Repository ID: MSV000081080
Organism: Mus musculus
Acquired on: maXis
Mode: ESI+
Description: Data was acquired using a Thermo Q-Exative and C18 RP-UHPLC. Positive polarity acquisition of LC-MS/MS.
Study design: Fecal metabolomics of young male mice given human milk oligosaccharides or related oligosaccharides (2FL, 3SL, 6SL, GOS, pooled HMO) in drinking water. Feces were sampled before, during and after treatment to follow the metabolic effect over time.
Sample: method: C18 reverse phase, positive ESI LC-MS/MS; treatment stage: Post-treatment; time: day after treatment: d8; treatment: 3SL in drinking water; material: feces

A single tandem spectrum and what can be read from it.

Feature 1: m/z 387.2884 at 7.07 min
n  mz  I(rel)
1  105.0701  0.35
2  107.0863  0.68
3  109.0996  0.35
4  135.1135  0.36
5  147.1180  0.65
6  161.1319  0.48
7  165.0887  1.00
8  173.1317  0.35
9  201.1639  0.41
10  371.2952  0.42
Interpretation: Ion formula C25H39O3+; adduct and structure open. Class: Steroids and steroid derivatives.
Fragment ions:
- m/z 105.0701 C8H9+
- m/z 107.0863 C8H11+
- m/z 147.1180 C11H15+
- m/z 161.1319 C12H17+
- m/z 173.1317 C13H17+
- m/z 201.1639 C15H21+
Candidates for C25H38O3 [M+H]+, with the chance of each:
- 18% COC(=O)CCC(C)C1CCC2C3=CCC4CC(=O)CCC4(C)C3CCC21C
- 10% COC(=O)CCC(C)C1CCC2C3CC(=O)C4CC=CCC4(C)C3CCC12C
- 7% CC(CCC(=O)O)C1CCC2C3CCC4CC(=C=O)CCC4(C)C3CCC12C
- 65% not listed
